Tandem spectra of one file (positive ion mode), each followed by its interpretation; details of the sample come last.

{"Title": 1, "Precursor": 315.1214, "Charge": "1+", "masses": [105.033,149.060,150.063], "heights": [18,100,12], "annotation": ["C7H5O+ benzoyl","C9H9O2+",""]}
Call: Likely Diethylene glycol dibenzoate, O=C(OCCOCCOC(=O)c1ccccc1)c1ccccc1 (C18H18O5, [M+H]+). Retention time: 4.9 min.
Ranked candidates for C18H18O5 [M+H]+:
Diethylene glycol dibenzoate, O=C(OCCOCCOC(=O)c1ccccc1)c1ccccc1 (84%)
not listed (16%)

{"Title": 2, "Precursor": 371.2400, "Charge": "1+", "masses": [55.018,55.055,57.070,58.074,67.054,69.034,69.070,79.054,81.070,83.086,91.054,93.070,95.085,97.101,98.104,99.044,107.085,109.101,111.080,119.086,121.101,123.080,125.096,126.100,127.112,135.080,143.107,149.060,153.091,171.102,189.112,190.116,227.127,291.195,355.262,371.243], "heights": [7,22,100,6,24,8,8,12,21,30,13,67,14,79,7,8,29,34,23,6,6,6,97,8,49,10,11,8,8,9,56,6,27,8,10,56], "annotation": ["C3H3O+","C4H7+","C4H9+","","C5H7+","C4H5O+","C5H9+","C6H7+","C6H9+","C6H11+","C7H7+","C7H9+","C7H11+","C7H13+","","C5H7O2+","C8H11+","C8H13+","C7H11O+","C9H11+","C9H13+","","","","C8H15O+","","C8H15O2+","C9H9O2+","C9H13O2+","C9H15O3+","C9H17O4+","","C12H19O4+","C18H27O3+ (C2H8O3 lost)","","precursor"]}
Call: Ion formula probably C20H35O6+. Retention time: 4.9 min.

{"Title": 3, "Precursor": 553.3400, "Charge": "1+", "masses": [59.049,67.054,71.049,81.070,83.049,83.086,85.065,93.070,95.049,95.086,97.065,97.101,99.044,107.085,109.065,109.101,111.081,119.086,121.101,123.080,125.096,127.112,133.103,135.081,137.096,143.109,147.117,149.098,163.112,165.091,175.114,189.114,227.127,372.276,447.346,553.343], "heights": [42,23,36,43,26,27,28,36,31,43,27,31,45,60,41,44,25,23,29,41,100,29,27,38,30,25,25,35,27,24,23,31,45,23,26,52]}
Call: Fragments with one fitting formula: 147.117 C11H15+, 121.101 C9H13+, 119.086 C9H11+, 109.101 C8H13+, 107.085 C8H11+, 97.101 C7H13+, 95.086 C7H11+, 93.070 C7H9+, 83.086 C6H11+, 81.070 C6H9+, 67.054 C5H7+, 59.049 C3H7O+. Retention time: 4.9 min.

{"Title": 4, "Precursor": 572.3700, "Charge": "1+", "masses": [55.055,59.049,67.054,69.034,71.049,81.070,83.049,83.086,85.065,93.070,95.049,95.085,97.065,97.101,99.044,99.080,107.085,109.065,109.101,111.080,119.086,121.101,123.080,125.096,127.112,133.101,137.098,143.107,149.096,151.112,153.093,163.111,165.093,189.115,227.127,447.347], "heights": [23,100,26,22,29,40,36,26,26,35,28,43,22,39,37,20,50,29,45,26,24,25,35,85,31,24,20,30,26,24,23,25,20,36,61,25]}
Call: Ranked ion formulas (unconfirmed): C30H55NO7P+ (score 0.39, explains 100%). Fragments with one fitting formula: 133.101 C10H13+, 121.101 C9H13+, 119.086 C9H11+, 109.101 C8H13+, 107.085 C8H11+, 97.101 C7H13+, 95.085 C7H11+, 93.070 C7H9+, 83.086 C6H11+, 81.070 C6H9+, 67.054 C5H7+, 59.049 C3H7O+, 55.055 C4H7+. Retention time: 5.0 min.

{"Title": 5, "Precursor": 406.2794, "Charge": "1+", "masses": [55.055,57.034,57.070,67.054,81.070,83.085,93.070,95.086,97.101,107.085,109.101,125.096,126.099,127.112,135.080,143.106,145.122,153.091,171.101,189.112,190.116,201.149,202.152,227.127,228.131,245.138,246.141,249.146,371.242,372.246], "heights": [6,7,36,8,5,10,5,5,29,11,12,47,4,29,6,4,6,5,11,45,5,100,14,55,9,51,8,6,50,14], "annotation": ["C4H7+","C3H5O+","C4H9+","C5H7+","C6H9+","C6H11+","C7H9+","C7H11+","C7H13+","C8H11+","C8H13+","","","C8H15O+","","C8H15O2+","C8H17O2+","C9H13O2+","C9H15O3+","C9H17O4+","","C11H21O3+","","","","C12H21O5+","","","C20H35O6+ (H2O + NH3 lost)",""]}
Call: Ion formula probably C20H40NO7+. Retention time: 5.0 min.

{"Title": 6, "Precursor": 588.3700, "Charge": "1+", "masses": [55.055,59.050,67.055,71.049,79.054,81.070,83.049,83.085,85.065,93.070,95.049,95.085,97.065,97.101,99.044,99.080,107.085,109.065,109.101,111.081,119.086,121.101,123.080,123.117,125.096,133.103,135.081,137.096,143.107,149.096,153.091,171.102,189.112,227.127,245.138,447.346], "heights": [20,86,26,16,15,33,27,25,15,29,19,29,19,58,21,15,34,18,32,21,15,18,27,19,95,23,19,16,20,15,23,14,55,100,30,21], "annotation": ["C4H7+","C3H7O+","C5H7+","C4H7O+","C6H7+","C6H9+","C5H7O+","C6H11+","C5H9O+","C7H9+","C6H7O+","C7H11+","C6H9O+","C7H13+","C5H7O2+","C6H11O+","C8H11+","C7H9O+","C8H13+","C7H11O+","C9H11+","C9H13+","","C9H15+","","","","C9H13O+","C8H15O2+","C10H13O+","C9H13O2+","C9H15O3+","C9H17O4+","C12H19O4+","C12H21O5+","C28H47O4+"]}
Call: Ion formula probably C30H54NO10+. A better scan would help confirm this. Retention time: 5.0 min.

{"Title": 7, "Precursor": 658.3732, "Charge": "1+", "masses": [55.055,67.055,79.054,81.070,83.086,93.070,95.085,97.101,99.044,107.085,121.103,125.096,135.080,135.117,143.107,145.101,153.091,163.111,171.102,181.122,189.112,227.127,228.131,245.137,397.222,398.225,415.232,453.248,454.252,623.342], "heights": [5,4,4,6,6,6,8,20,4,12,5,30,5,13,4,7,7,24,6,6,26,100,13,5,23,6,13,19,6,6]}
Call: Ranked ion formulas (unconfirmed): C40H52NO7+ (score 0.14, explains 92%). Fragments with one fitting formula: 145.101 C11H13+, 135.117 C10H15+, 107.085 C8H11+, 97.101 C7H13+, 95.085 C7H11+, 93.070 C7H9+, 83.086 C6H11+, 81.070 C6H9+. Retention time: 5.0 min.

{"Title": 8, "Precursor": 630.3802, "Charge": "1+", "masses": [55.055,59.049,67.054,81.070,83.049,83.086,85.065,93.070,95.049,95.085,97.065,97.101,99.044,107.085,109.101,119.086,121.101,123.080,125.096,133.101,135.081,135.117,143.108,145.101,151.112,153.093,163.111,189.112,227.127,228.131,245.141,283.153,369.227,387.237,425.262,447.347], "heights": [11,13,11,20,13,15,10,21,10,17,11,32,18,25,15,11,17,13,57,17,9,18,10,11,14,13,31,35,100,14,10,9,20,16,9,10], "annotation": ["C4H7+","C3H7O+","C5H7+","C6H9+","C5H7O+","C6H11+","C5H9O+","C7H9+","C6H7O+","C7H11+","C6H9O+","C7H13+","C5H7O2+","C8H11+","C8H13+","C9H11+","C9H13+","","","C10H13+","","C10H15+","","C11H13+","C10H15O+","","C11H15O+","C9H17O4+","C12H19O4+","","","C15H23O5+","C20H33O6+","C20H35O7+","","C28H47O4+"]}
Call: Ion C32H56NO11+, likely [M+NH4]+ of C32H52O11; structure open. Retention time: 5.0 min.

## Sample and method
Organism or sample type: Homo sapiens
Mass spectrometer: Q Exactive
Preparation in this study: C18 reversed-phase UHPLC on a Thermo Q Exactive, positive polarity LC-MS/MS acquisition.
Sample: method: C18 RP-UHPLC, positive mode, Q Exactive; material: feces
Study: ONR HumanStudy
